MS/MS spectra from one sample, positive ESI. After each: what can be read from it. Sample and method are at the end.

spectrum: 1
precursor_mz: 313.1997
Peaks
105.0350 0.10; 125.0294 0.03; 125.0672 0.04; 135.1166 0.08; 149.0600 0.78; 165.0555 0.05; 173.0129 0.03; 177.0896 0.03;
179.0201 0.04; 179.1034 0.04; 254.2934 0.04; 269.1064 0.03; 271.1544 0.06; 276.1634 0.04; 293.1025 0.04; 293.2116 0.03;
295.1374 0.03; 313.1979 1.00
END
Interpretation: Formula candidates: C17H29O5+ 0.19. Fragments with one fitting formula: 135.1166 C10H15+. Eluted at 311 s.

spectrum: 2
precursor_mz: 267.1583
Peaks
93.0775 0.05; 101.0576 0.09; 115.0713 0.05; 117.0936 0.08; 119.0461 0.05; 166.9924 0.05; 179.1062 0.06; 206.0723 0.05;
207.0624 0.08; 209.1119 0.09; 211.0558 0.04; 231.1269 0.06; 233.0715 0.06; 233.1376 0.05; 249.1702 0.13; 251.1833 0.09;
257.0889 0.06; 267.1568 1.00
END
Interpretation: Best ion formula, uncertain: C15H23O4+. This scan alone may not settle the call. Eluted at 299 s.

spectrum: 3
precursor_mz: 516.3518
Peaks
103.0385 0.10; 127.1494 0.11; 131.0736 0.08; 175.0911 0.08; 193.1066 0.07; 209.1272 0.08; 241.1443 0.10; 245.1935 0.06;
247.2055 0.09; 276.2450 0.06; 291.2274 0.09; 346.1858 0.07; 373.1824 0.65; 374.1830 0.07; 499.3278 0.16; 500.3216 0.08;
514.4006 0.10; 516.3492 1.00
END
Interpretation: Losses from the precursor: NH3 to 499.3278. Fragments with one fitting formula: 103.0385 C4H7O3+. Eluted at 400 s.

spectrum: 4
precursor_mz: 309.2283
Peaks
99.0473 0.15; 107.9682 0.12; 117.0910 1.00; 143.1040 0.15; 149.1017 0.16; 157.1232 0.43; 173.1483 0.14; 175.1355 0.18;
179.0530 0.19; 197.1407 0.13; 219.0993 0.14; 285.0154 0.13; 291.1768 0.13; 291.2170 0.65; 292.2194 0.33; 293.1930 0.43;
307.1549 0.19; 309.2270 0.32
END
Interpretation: Formula candidates: C16H29N4O2+ 0.45; C15H33O6+ 0.33. Losses from the precursor: H2O to 291.2170. Eluted at 314 s.

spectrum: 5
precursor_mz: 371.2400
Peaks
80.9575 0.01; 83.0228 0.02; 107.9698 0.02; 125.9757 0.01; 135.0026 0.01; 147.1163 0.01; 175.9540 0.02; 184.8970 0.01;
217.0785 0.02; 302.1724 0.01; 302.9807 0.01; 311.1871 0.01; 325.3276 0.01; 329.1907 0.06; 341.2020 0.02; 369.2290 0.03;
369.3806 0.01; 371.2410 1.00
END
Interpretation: Fragments with one fitting formula: 147.1163 C11H15+, 83.0228 C3H3N2O+. Eluted at 511 s.

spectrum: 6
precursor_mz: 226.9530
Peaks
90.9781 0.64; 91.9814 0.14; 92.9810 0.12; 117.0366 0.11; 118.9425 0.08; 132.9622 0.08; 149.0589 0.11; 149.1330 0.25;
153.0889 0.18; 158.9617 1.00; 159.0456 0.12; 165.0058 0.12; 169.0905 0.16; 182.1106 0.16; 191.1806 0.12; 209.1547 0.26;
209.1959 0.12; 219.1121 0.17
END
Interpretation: Reads as inorganic or metal-containing ion. This scan alone may not settle the call. Estimated probability 0.73. Eluted at 451 s.

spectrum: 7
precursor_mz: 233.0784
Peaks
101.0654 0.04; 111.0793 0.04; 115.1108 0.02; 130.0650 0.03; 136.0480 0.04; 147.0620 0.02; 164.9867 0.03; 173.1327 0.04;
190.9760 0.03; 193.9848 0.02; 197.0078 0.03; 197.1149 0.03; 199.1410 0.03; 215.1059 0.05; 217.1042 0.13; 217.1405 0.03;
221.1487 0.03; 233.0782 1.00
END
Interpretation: Fragments with one fitting formula: 130.0650 C9H8N+. Eluted at 297 s.

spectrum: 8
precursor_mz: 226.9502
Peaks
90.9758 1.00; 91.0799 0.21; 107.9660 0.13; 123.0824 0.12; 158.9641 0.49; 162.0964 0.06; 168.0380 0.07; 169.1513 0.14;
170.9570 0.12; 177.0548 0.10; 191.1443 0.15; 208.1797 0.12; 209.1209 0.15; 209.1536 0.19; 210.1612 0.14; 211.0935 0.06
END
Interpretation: Reads as inorganic or metal-containing ion. This scan alone may not settle the call. Estimated probability 0.71. Eluted at 453 s.

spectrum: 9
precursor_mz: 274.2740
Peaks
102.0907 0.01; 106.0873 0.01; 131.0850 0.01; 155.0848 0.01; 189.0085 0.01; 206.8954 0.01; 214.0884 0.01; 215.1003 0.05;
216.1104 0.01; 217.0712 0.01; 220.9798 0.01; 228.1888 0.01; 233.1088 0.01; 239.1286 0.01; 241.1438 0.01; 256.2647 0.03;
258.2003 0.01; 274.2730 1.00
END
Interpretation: Best ion formula, uncertain: C16H36NO2+. Eluted at 291 s.

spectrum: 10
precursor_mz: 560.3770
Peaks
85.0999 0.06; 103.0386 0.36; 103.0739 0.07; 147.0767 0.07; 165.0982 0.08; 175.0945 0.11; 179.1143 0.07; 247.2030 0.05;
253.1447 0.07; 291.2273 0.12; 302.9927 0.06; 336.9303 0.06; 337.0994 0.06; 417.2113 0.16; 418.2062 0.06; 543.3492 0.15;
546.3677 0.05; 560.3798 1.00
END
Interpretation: Losses from the precursor: NH3 to 543.3492. Fragments with one fitting formula: 103.0386 C4H7O3+, 85.0999 C6H13+. Eluted at 399 s.

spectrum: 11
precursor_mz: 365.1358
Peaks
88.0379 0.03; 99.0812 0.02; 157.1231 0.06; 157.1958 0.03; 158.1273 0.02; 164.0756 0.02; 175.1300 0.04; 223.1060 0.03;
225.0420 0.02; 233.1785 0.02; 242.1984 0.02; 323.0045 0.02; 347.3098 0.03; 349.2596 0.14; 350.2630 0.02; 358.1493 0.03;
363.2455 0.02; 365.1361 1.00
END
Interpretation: Fragments with one fitting formula: 157.1958 C11H25+, 157.1231 C9H17O2+, 99.0812 C6H11O+. Eluted at 353 s.

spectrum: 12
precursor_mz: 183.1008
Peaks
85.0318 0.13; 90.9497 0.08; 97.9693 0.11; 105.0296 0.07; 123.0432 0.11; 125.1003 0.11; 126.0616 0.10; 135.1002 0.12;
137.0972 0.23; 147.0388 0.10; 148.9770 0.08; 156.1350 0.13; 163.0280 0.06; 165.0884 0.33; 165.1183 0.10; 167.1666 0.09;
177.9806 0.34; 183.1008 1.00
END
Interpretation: Best ion formula, uncertain: C10H15O3+. This spectrum alone may not be enough to confirm it. Eluted at 287 s.

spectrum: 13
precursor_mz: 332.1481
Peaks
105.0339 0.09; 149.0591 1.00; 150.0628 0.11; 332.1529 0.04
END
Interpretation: Likely Diethylene glycol dibenzoate, O=C(OCCOCCOC(=O)c1ccccc1)c1ccccc1 or a close isomer (C18H18O5, [M+NH4]+). Class: Benzene and substituted derivatives. Estimated probability 0.87. Eluted at 330 s.
Candidates for C18H18O5 [M+NH4]+, with the chance of each: Diethylene glycol dibenzoate, O=C(OCCOCCOC(=O)c1ccccc1)c1ccccc1 (0.48); other (0.52)
Peak formulas, by exact mass: 149.0591 = C9H9O2+; 105.0339 = C7H5O+

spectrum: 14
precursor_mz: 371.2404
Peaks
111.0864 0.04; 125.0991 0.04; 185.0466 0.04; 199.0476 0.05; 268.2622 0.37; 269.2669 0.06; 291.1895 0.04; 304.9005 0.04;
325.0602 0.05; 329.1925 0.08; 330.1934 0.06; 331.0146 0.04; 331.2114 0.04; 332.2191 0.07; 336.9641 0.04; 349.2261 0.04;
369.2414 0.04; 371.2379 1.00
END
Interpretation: Best ion formula, uncertain: C18H36NaO6+. Another ion of the same compound would help confirm this. Eluted at 327 s.

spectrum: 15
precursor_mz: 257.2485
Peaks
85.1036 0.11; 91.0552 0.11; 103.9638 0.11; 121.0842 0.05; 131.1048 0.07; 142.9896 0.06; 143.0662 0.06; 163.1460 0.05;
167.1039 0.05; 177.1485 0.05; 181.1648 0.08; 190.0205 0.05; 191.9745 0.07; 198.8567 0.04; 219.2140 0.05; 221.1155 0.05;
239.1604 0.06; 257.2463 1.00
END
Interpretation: Composition C16H33O2+; not identified further. This scan alone may not settle the call. Eluted at 473 s.

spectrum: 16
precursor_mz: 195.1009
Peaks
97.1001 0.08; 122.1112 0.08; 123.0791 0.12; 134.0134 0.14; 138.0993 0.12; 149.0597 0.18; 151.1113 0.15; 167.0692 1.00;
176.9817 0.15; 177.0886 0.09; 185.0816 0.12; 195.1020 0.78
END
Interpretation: C11H15O3+; most likely C11H14O3 as [M+H]+. No structure assigned. Estimated probability 0.86. Eluted at 321 s.
Candidates for C11H14O3 [M+H]+, with the chance of each: ethyl 3-oxotricyclo[3.3.0.02,8]octane-1-carboxylate, CCOC(=O)C12C3CCC1C2C(=O)C3 (0.08); CCOC(=O)C1C2C3CC(=O)C(C3)C12 (0.03); other (0.89)
Peak formulas, by exact mass: 195.1020 = C11H15O3+ (precursor); 167.0692 = C9H11O3+ (C2H4 lost); 151.1113 = C10H15O+ (CO2 lost); 149.0597 = C9H9O2+ (C2H6O lost); 123.0791 = C8H11O+ (C3H4O2 lost); 97.1001 = C7H13+ (C4H2O3 lost)

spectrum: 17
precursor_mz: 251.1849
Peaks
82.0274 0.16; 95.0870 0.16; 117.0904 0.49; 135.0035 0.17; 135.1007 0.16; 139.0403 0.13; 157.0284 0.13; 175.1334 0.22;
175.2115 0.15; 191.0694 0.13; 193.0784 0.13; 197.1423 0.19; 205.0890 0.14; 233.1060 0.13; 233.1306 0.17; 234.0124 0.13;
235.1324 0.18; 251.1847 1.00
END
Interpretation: Best ion formula, uncertain: C12H27O5+. Eluted at 321 s.

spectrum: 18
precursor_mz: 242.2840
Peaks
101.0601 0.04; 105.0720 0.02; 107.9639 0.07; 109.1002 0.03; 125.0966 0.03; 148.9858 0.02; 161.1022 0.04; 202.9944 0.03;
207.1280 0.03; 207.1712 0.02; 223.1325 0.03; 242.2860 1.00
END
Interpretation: Best ion formula, uncertain: C16H36N+. Eluted at 375 s.

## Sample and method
Instrument: maXis
Study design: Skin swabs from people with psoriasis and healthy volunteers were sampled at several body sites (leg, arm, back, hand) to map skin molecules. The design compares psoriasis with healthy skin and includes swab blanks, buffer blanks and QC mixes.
Sample: run type: blank
Data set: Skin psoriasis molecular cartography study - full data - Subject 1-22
